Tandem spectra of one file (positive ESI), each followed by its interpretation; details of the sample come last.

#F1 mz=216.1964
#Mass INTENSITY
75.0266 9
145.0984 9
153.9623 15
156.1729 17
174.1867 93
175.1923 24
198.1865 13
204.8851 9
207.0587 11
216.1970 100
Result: Not annotated. Retention time: 212 s.

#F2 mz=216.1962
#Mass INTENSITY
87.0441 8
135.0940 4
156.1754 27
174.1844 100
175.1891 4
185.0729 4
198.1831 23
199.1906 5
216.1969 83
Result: Losses from the precursor: C2H2O to 174.1844, C2H4O2 to 156.1754. Formula candidates: C12H26NO2+, score 0.83. The first would be C12H25NO2 as [M+H]+. If C12H26NO2+: main product ions: 174.1844 C10H24NO+, 87.0441 C4H7O2+. Retention time: 211 s.

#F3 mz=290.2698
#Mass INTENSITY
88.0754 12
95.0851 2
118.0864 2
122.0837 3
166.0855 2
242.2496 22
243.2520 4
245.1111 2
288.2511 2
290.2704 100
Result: Fragments with one fitting formula: 118.0864 C5H12NO2+, 88.0754 C4H10NO+. Retention time: 225 s.

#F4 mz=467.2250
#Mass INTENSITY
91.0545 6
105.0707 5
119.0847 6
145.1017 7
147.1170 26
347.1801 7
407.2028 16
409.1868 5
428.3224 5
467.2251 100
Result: Likely formula C22H36O9 ([M+Na]+, ion C22H36NaO9+). Estimated probability 0.80. Retention time: 229 s.
Peaks:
  91.0545 = C7H7+
  119.0847 = C9H11+
  145.1017 = C11H13+
  147.1170 = C11H15+
  407.2028 = C20H32NaO7+ (C2H4O2 lost)
  467.2251 = precursor

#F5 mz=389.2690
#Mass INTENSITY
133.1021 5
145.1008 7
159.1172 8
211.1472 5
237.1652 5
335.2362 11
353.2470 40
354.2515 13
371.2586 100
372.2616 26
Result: Ion formula C24H37O4+; adduct and structure open. Retention time: 215 s.

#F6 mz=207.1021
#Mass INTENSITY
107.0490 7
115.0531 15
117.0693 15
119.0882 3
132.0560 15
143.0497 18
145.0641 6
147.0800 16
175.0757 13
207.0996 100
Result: Ion formula C12H15O3+; adduct and structure open. A better scan would help confirm this. Estimated probability 0.96. Retention time: 214 s.
Peaks:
  107.0490 = C7H7O+
  115.0531 = C9H7+ (C3H8O3 lost)
  117.0693 = C9H9+ (C3H6O3 lost)
  132.0560 = C9H8O+•
  143.0497 = C10H7O+ (C2H8O2 lost)
  145.0641 = C10H9O+ (C2H6O2 lost)
  147.0800 = C10H11O+ (C2H4O2 lost)
  175.0757 = C11H11O2+ (CH4O lost)
  207.0996 = precursor

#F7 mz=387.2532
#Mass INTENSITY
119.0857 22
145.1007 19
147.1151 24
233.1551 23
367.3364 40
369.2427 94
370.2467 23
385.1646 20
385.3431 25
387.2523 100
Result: Likely formula C24H34O4 ([M+H]+, ion C24H35O4+). Retention time: 224 s.

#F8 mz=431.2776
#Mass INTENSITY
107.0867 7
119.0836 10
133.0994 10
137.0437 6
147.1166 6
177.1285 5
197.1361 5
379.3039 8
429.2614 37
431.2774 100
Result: Tentative composition C24H40NaO5+. A better scan would help confirm this. Retention time: 218 s.

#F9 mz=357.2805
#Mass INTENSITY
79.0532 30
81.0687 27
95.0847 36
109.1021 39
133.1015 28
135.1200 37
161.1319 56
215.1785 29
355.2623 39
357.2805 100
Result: No annotation. Retention time: 227 s.

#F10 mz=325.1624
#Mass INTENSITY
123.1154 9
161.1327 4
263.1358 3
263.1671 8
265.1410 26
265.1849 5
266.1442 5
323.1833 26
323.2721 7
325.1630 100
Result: Tentative composition C15H26NaO6+. A better scan would help confirm this. Retention time: 231 s.

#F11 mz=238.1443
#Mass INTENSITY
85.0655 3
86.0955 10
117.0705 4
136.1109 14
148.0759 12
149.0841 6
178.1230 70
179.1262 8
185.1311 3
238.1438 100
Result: Likely formula C13H19NO3 ([M+H]+, ion C13H20NO3+). A better scan would help confirm this. Estimated probability 0.82. Retention time: 210 s.
Peaks:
  85.0655 = C5H9O+
  86.0955 = C5H12N+
  117.0705 = C9H9+
  136.1109 = C9H14N+
  148.0759 = C9H10NO+ (C4H10O2 lost)
  178.1230 = C11H16NO+ (C2H4O2 lost)
  238.1438 = precursor

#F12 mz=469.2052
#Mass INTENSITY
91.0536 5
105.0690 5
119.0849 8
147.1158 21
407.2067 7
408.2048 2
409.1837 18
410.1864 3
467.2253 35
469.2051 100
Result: Likely formula C21H34O10 ([M+Na]+, ion C21H34NaO10+). A better scan would help confirm this. Estimated probability 0.87. Retention time: 228 s.
Peaks:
  91.0536 = C7H7+
  105.0690 = C8H9+
  119.0849 = C9H11+
  147.1158 = C11H15+
  409.1837 = C21H29O8+ (H5NaO2 lost)
  469.2051 = precursor

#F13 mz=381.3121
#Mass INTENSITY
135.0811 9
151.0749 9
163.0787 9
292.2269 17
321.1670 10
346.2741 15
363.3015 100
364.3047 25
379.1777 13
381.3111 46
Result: Losses from the precursor: H2O to 363.3015, H2O + NH3 to 346.2741. Retention time: 221 s.

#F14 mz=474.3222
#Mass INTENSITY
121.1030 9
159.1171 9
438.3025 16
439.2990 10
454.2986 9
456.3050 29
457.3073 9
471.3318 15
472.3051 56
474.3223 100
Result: Tentative composition C28H44NO5+. Retention time: 213 s.

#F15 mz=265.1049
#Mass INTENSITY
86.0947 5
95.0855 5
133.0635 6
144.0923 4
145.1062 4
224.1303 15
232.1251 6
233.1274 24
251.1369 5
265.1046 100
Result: Fragments with one fitting formula: 95.0855 C7H11+. Retention time: 210 s.

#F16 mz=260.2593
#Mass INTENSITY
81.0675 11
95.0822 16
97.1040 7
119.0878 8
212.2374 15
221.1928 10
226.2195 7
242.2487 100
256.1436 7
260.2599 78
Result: Losses from the precursor: H2O to 242.2487. Retention time: 229 s.

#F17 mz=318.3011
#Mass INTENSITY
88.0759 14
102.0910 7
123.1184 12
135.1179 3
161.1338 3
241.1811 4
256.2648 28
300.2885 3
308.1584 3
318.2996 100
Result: Ion formula C18H40NO3+; adduct and structure open. A better scan would help confirm this. Retention time: 230 s.

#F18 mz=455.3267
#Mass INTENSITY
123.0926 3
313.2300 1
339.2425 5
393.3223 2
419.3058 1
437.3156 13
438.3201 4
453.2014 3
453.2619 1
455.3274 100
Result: Losses from the precursor: H2O to 437.3156. Retention time: 231 s.

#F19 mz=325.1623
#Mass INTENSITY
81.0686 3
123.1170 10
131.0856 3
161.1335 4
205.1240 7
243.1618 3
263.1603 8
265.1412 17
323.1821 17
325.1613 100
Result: Tentative composition C15H26NaO6+. A better scan would help confirm this. Retention time: 230 s.

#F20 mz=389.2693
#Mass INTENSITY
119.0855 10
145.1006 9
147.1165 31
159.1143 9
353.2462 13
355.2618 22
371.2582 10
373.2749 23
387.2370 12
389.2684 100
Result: Likely formula C24H36O4 ([M+H]+, ion C24H37O4+). Class: Steroids and steroid derivatives. Estimated probability 0.82. Retention time: 229 s.
Peaks:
  119.0855 = C9H11+
  145.1006 = C11H13+
  147.1165 = C11H15+
  353.2462 = C24H33O2+ (2 H2O lost)
  371.2582 = C24H35O3+ (H2O lost)
  389.2684 = precursor
Candidates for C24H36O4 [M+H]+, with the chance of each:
  0.20 7alpha-hydroxy-3-oxochol-4-en-24-oate, CC(CCC(=O)O)C1CCC2C3C(O)CC4=CC(=O)CCC4(C)C3CCC12C
  0.11 6beta-Hydroxy-3-oxochol-4-en-24-oic Acid, CC(CCC(=O)O)C1CCC2C3CC(O)C4=CC(=O)CCC4(C)C3CCC12C
  0.04 3beta-Hydroxy-11-oxo-5beta-chol-8-en-24-oic Acid, CC(CCC(=O)O)C1CCC2C3=C(C(=O)CC21C)C1(C)CCC(O)CC1CC3
  0.65 none of these

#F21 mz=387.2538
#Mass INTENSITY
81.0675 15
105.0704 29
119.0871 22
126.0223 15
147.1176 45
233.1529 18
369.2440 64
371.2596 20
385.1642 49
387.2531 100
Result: Tentative composition C24H35O4+. Retention time: 225 s.

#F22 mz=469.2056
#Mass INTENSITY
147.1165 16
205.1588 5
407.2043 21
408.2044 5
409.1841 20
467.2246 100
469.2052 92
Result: Ion formula C21H34NaO10+; adduct and structure open. A better scan would help confirm this. Retention time: 228 s.

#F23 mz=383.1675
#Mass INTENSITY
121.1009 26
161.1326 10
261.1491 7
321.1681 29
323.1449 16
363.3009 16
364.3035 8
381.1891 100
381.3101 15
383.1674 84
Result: Likely formula C17H28O8 ([M+Na]+, ion C17H28NaO8+). Retention time: 216 s.

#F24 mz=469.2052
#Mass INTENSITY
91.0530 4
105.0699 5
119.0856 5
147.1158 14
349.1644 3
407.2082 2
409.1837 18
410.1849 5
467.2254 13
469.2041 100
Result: Likely formula C21H34O10 ([M+Na]+, ion C21H34NaO10+). A better scan would help confirm this. Estimated probability 0.87. Retention time: 227 s.
Peaks:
  105.0699 = C8H9+
  119.0856 = C9H11+
  147.1158 = C11H15+
  349.1644 = C19H25O6+
  409.1837 = C21H29O8+ (H5NaO2 lost)
  469.2041 = precursor

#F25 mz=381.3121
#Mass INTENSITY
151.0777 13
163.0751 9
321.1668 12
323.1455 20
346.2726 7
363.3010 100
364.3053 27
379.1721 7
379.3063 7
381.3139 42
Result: Losses from the precursor: H2O to 363.3010. Retention time: 222 s.

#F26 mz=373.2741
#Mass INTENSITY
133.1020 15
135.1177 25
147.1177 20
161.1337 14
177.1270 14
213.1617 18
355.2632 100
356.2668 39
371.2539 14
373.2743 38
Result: Ion formula C24H37O3+; adduct and structure open. Retention time: 211 s.

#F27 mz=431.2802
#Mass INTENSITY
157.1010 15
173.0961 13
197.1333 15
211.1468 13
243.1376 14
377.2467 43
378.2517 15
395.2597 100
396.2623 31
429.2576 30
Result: Losses from the precursor: 3 H2O to 377.2467. Fragments with one fitting formula: 157.1010 C12H13+. Retention time: 223 s.

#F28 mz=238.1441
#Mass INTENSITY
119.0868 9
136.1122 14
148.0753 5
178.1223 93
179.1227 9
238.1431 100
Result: Likely formula C13H19NO3 ([M+H]+, ion C13H20NO3+). A better scan would help confirm this. Estimated probability 0.83. Retention time: 210 s.
Peaks:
  136.1122 = C9H14N+
  148.0753 = C9H10NO+ (C4H10O2 lost)
  178.1223 = C11H16NO+ (C2H4O2 lost)
  238.1431 = precursor

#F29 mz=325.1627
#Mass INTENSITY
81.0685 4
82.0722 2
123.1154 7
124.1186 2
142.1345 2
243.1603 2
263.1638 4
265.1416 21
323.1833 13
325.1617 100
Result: Tentative composition C15H26NaO6+. A better scan would help confirm this. Retention time: 230 s.

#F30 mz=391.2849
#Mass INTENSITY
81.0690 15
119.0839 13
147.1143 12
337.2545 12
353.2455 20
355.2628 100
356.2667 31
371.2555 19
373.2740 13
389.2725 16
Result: Ion formula C24H39O4+; adduct and structure open. A better scan would help confirm this. Retention time: 218 s.

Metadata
Species: Homo sapiens
MS platform: maXis
Extract: 90% ethanol
Material: feces (swab extract)
Method: RP C18 LC-MS/MS positive, maXis qTOF
Project: AMG 500 antibiotics 09222016
Tags: Fecal, American Gut, antibiotic
